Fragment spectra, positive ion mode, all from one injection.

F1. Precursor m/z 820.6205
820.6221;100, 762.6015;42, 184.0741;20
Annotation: Best ion formula, uncertain: C48H87NO7P+. This scan alone may not settle the call. Elutes at 424 s.

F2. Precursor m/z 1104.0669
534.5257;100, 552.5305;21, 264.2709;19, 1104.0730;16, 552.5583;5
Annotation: Best ion formula, uncertain: C70H139N2O6+. This scan alone may not settle the call. Some main peaks are unassigned, so the spectrum may be mixed. Elutes at 430 s.

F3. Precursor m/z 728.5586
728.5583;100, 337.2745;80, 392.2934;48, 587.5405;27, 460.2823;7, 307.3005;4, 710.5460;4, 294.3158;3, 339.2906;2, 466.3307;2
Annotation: Tentatively the lipid PE O-36:3 (C41H78NO7P, [M+H]+). Estimated probability 0.52. Elutes at 437 s.
Peak formulas, by exact mass: 294.3158 = C20H40N+; 307.3005 = C21H39O+; 337.2745 = C21H37O3+; 392.2934 = C20H43NO4P+; 460.2823 = C23H43NO6P+; 587.5405 = C39H71O3+ loss of C2H8NO4P; 728.5583 = precursor

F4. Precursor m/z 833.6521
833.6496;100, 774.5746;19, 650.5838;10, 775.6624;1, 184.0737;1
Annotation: The ion is C47H91N2NaO6P+. Elutes at 440 s.

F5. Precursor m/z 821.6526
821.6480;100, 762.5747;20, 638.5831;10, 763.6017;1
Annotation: The ion is C46H91N2NaO6P+. This scan alone may not settle the call. Elutes at 447 s.

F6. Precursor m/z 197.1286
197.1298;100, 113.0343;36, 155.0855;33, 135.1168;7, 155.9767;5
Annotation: Best ion formula, uncertain: C10H17N2O2+. This scan alone may not settle the call. Elutes at 451 s.

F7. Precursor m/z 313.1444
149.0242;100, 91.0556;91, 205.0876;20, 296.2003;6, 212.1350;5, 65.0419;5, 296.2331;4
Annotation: The ion is C19H21O4+. This scan alone may not settle the call. Elutes at 451 s.

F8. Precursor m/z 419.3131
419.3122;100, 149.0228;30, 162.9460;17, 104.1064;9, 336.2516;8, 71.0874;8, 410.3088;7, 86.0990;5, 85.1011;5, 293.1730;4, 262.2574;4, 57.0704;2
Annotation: Best ion formula, uncertain: C24H44NaO4+. Elutes at 453 s.

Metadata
Organism or sample type: Homo sapiens
Study design: Plasma untargeted metabolomics and lipidomics of scleroderma patients at low or high risk of pulmonary arterial hypertension (PAH) compared with healthy controls. High-risk patients underwent catheterization and were classed as normal, borderline or PAH. Blood was drawn at rest and at peak exercise.
Sample metadata: treatment: peak exercise; method: reversed-phase LC-MS, positive mode, QTOF; clinical group: scleroderma, high risk, normal pulmonary pressures; material: plasma
Study: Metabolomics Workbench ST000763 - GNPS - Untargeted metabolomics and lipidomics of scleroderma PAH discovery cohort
